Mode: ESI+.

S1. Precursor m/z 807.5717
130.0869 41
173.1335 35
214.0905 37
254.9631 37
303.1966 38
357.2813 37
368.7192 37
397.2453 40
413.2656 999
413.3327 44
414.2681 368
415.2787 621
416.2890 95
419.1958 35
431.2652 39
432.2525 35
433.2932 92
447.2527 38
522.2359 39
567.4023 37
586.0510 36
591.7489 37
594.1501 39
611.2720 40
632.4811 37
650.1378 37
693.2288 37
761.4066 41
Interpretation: The ion is C48H80NaO8+. This scan alone may not settle the call. RT 6.3 min.
Annotated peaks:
- 415.2787 C24H40NaO4+

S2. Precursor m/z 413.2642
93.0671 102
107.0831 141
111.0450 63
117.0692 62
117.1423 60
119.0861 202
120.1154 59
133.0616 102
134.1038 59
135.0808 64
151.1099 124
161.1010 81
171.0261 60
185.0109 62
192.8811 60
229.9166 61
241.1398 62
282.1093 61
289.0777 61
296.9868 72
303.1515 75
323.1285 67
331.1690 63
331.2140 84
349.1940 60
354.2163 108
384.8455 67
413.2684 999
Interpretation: Tentative composition C24H38NaO4+. This scan alone may not settle the call. RT 6.3 min.

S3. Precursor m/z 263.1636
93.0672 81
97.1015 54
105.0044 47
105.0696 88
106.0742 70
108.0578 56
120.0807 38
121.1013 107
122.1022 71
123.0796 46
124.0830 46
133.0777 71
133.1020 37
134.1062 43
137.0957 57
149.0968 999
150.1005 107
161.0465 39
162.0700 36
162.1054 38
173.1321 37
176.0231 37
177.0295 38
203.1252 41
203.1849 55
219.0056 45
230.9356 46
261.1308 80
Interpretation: Ion C16H23O3+, likely [M+H]+ of C16H22O3; structure open. RT 6.4 min.
Annotated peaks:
- 97.1015 C7H13+
- 105.0696 C8H9+
- 121.1013 C9H13+
- 123.0796 C8H11O+
- 137.0957 C9H13O+
- 149.0968 C10H13O+

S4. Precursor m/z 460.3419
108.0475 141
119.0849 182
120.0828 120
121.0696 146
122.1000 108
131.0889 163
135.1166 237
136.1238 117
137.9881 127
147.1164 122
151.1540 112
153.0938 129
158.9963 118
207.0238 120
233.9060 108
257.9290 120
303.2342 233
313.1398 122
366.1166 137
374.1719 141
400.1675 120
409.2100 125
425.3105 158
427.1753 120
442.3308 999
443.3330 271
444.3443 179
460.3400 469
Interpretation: Tentative composition C28H46NO4+. Some main peaks are unassigned, so the spectrum may be mixed. RT 6.4 min.

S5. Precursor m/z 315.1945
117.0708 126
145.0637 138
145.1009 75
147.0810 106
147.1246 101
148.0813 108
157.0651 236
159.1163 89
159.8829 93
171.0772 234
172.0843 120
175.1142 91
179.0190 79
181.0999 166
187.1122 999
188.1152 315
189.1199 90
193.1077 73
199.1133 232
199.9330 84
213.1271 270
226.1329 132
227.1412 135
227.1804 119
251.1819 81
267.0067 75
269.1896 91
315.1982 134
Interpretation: [M+H]+ of C20H26O3; a weak lead is CC(C)c1ccc2c(c1)C(=O)CC1C(C)(C(=O)O)CCCC21C or something close to it. RT 6.6 min.
Possible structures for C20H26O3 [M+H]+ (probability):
- CC(C)c1ccc2c(c1)C(=O)CC1C(C)(C(=O)O)CCCC21C: 47%
- CC(C)c1ccc2c(c1)C(=O)CC1C(C)(C)CCCC21C(=O)O: 3%
- something else: 50%
Annotated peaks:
- 117.0708 C9H9+
- 145.0637 C10H9O+
- 145.1009 C11H13+
- 147.0810 C10H11O+
- 157.0651 C11H9O+
- 159.1163 C12H15+
- 181.0999 C14H13+
- 187.1122 C13H15O+
- 213.1271 C15H17O+
- 227.1412 C16H19O+ (C4H8O2 lost)
- 227.1804 C17H23+ (C3H4O3 lost)
- 269.1896 C19H25O+ (CH2O2 lost)
- 315.1982 precursor

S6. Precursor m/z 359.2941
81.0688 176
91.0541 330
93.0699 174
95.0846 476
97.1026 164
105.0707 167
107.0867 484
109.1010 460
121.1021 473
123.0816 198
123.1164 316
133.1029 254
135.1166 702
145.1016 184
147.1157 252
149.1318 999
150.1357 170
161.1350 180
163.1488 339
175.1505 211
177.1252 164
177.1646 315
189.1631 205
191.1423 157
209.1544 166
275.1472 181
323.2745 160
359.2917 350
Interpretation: Tentatively Lithocholic acid, CC(CCC(=O)O)C1CCC2C3CCC4CC(O)CCC4(C)C3CCC12C (C24H40O3, [M+H-H2O]+). Likely class: Steroids and steroid derivatives. RT 7.3 min.
Possible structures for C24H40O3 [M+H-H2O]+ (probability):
- Lithocholic acid, CC(CCC(=O)O)C1CCC2C3CCC4CC(O)CCC4(C)C3CCC12C: 58%
- CC(CCC(=O)O)C1CCC2C3CCC4CCCC(O)C4(C)C3CCC12C: 4%
- 7alpha-Hydroxy-5beta-cholan-24-oic Acid, CC(CCC(=O)O)C1CCC2C3C(O)CC4CCCCC4(C)C3CCC12C: 3%
- something else: 35%
Annotated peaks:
- 81.0688 C6H9+
- 91.0541 C7H7+
- 93.0699 C7H9+
- 95.0846 C7H11+
- 105.0707 C8H9+
- 109.1010 C8H13+
- 121.1021 C9H13+
- 123.1164 C9H15+
- 135.1166 C10H15+
- 145.1016 C11H13+
- 147.1157 C11H15+
- 149.1318 C11H17+
- 163.1488 C12H19+
- 177.1646 C13H21+
- 189.1631 C14H21+
- 191.1423 C13H19O+
- 209.1544 C13H21O2+
- 323.2745 C24H35+ (2 H2O lost)
- 359.2917 precursor

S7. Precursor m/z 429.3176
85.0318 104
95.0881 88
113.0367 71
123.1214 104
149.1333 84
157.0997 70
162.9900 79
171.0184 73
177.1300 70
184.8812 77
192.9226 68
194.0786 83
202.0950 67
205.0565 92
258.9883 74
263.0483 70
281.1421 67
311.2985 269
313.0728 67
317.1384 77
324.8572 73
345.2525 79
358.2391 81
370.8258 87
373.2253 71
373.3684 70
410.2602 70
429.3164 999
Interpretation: Low-mass fragments fit 149.1333 C11H17+. No confident formula. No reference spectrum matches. RT 7.6 min.

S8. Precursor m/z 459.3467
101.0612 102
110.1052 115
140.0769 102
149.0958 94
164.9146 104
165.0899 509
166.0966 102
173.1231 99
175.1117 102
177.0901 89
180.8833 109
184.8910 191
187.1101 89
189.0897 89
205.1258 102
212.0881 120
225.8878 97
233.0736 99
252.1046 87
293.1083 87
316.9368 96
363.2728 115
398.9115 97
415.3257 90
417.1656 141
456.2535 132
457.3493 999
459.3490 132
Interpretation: Tentative composition C29H47O4+. This scan alone may not settle the call. Some main peaks are unassigned, so the spectrum may be mixed. RT 8.4 min.

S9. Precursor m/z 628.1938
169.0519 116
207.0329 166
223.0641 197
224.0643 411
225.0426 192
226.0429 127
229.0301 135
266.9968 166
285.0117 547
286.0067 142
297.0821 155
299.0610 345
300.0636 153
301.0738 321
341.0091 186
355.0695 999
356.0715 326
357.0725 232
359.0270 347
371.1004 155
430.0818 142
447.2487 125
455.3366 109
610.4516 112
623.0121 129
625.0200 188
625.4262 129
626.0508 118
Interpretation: Reads as siloxane background ion. This scan alone may not settle the call. RT 9.4 min.

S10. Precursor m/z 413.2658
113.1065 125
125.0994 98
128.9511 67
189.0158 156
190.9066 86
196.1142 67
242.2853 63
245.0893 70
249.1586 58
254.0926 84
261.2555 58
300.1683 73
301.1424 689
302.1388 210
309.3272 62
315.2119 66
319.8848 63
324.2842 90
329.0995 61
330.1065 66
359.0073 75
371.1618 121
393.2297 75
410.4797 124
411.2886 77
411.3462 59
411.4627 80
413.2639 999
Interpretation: Tentative composition C24H38NaO4+. RT 9.6 min.

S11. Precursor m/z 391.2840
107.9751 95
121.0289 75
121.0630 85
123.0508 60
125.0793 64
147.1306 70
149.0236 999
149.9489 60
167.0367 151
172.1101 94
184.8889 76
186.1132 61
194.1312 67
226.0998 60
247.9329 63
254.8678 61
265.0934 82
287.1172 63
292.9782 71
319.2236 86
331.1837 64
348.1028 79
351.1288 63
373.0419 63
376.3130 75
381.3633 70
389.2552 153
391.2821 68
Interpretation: Ion C24H39O4+, likely [M+H]+ of C24H38O4; structure open. RT 9.6 min.
Annotated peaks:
- 121.0289 C7H5O2+
- 149.0236 C8H5O3+
- 319.2236 C20H31O3+ (C4H8O lost)
- 391.2821 precursor

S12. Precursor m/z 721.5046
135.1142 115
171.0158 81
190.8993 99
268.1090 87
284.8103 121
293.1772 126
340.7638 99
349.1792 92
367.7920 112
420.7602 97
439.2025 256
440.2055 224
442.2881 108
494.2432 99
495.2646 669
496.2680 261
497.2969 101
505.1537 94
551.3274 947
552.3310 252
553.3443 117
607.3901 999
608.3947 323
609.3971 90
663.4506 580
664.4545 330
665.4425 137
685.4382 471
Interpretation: Tentative composition C44H70N2O4P+. Another ion of the same compound would help confirm this. RT 9.8 min.
Annotated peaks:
- 268.1090 C13H19NO3P+
- 439.2025 C26H32O4P+
- 494.2432 C29H37NO4P+
- 495.2646 C30H40O4P+
- 551.3274 C34H48O4P+
- 553.3443 C34H50O4P+
- 607.3901 C38H56O4P+
- 663.4506 C42H64O4P+ (C2H6N2 lost)
- 665.4425 C40H62N2O4P+ (C4H8 lost)

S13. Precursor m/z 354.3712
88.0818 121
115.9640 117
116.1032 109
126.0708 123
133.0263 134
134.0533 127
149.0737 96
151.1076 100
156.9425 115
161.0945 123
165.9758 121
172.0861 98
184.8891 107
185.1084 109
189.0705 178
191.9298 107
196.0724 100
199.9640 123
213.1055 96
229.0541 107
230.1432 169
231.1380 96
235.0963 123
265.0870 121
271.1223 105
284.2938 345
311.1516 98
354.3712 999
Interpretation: No confident formula. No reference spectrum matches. RT 10.0 min.

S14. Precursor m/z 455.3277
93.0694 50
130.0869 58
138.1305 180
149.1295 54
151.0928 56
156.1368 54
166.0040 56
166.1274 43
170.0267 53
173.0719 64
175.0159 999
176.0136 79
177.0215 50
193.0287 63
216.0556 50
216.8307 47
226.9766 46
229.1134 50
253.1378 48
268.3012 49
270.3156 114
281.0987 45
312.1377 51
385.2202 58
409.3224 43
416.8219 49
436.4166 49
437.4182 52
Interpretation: Tentative composition C26H48O4P+. RT 10.0 min.
Possible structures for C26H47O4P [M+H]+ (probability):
- bis(8-methylnonyl) phenyl phosphate, CC(C)CCCCCCCOP(=O)(OCCCCCCCC(C)C)Oc1ccccc1: 34%
- something else: 66%
Annotated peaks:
- 93.0694 C7H9+

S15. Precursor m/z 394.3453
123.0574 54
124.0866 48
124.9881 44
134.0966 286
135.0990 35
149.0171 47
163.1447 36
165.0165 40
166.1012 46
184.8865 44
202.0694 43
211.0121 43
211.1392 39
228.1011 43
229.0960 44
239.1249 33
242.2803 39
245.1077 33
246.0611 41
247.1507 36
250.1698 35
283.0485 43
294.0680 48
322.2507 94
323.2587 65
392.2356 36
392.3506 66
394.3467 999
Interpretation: [M+H]+ of C28H43N; a weak lead is DODPA, CC(C)(C)CC(C)(C)c1ccc(Nc2ccc(C(C)(C)CC(C)(C)C)cc2)cc1 or something close to it. RT 10.4 min.

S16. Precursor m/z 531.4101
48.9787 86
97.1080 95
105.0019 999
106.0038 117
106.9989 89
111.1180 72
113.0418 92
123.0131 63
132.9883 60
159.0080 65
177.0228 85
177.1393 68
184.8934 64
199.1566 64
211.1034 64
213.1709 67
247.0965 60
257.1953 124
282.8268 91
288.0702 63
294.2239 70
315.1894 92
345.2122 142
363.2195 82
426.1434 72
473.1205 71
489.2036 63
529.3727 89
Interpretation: The ion is C30H59O5S+. This scan alone may not settle the call. RT 10.6 min.

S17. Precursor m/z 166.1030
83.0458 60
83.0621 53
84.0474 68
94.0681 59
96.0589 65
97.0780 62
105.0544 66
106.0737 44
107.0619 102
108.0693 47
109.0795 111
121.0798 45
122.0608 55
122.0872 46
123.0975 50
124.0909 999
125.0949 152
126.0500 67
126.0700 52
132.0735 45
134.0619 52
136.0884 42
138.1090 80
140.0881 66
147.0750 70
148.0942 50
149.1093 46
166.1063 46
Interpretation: No confident formula. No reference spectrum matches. RT 10.6 min.

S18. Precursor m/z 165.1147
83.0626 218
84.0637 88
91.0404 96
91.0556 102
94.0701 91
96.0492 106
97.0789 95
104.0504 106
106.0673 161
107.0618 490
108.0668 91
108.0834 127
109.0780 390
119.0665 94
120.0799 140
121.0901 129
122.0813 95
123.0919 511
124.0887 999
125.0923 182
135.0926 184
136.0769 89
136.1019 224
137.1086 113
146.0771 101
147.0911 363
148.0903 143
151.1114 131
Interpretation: Tentative composition C8H13N4+. This scan alone may not settle the call. Some main peaks are unassigned, so the spectrum may be mixed. RT 11.0 min.

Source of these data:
Listed for the study as a whole: Homo sapiens, Rattus norvegicus
Acquired on: maXis
Preparation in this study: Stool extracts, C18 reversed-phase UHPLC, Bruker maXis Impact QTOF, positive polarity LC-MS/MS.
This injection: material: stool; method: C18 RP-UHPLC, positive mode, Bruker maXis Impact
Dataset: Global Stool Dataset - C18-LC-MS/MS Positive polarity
